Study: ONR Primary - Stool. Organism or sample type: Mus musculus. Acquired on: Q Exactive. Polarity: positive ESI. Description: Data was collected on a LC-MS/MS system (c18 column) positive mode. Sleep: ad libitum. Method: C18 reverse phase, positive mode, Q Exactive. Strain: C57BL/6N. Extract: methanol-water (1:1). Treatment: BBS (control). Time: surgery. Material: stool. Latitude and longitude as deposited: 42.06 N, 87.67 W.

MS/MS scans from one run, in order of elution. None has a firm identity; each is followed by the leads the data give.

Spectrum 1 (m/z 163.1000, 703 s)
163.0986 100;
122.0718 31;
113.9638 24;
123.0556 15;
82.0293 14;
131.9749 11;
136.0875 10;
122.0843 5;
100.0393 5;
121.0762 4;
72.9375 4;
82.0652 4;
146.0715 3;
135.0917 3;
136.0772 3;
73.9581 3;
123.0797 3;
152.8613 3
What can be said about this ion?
Ion formula probably C8H11N4+.

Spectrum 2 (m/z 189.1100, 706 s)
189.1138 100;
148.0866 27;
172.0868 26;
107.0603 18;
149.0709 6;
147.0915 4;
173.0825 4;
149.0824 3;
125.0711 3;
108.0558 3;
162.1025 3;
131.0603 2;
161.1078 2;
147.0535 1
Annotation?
By mass alone: 108.0558 C5H6N3+, 107.0603 C6H7N2+.

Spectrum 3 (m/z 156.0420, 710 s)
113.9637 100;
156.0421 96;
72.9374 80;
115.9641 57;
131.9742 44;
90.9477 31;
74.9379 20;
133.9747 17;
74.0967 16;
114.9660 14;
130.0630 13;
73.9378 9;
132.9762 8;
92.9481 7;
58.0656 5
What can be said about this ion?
Likely inorganic or metal-containing ion. This scan alone may not settle the call.

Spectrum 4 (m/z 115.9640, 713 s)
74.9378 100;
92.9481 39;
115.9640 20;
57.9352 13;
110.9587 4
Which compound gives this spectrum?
Likely inorganic or metal-containing ion.

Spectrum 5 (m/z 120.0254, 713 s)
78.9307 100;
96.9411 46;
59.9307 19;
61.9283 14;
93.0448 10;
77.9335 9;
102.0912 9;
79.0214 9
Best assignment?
Likely inorganic or metal-containing ion.

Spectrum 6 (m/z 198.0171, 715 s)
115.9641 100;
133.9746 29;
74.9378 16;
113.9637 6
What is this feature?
Likely inorganic or metal-containing ion.

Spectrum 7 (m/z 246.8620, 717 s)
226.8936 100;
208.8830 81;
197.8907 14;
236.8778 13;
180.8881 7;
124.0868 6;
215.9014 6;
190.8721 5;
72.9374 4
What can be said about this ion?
Likely inorganic or metal-containing ion.

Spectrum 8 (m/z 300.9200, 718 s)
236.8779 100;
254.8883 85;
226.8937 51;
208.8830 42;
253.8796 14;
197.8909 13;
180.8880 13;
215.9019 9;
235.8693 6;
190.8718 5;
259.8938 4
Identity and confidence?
Likely inorganic or metal-containing ion.

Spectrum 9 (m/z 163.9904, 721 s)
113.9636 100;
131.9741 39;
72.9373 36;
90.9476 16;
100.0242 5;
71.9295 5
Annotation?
Likely inorganic or metal-containing ion.

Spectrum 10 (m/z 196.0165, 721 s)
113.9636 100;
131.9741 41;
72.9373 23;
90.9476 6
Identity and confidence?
Likely inorganic or metal-containing ion.

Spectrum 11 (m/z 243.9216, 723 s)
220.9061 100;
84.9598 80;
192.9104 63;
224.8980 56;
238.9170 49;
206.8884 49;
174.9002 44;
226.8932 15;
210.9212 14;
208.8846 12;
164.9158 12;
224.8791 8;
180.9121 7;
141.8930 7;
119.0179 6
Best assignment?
Likely inorganic or metal-containing ion.

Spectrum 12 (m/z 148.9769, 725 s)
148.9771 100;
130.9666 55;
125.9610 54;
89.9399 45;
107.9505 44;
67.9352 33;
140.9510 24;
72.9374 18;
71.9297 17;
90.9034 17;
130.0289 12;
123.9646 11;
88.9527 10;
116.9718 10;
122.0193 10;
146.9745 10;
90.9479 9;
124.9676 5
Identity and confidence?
Likely inorganic or metal-containing ion.
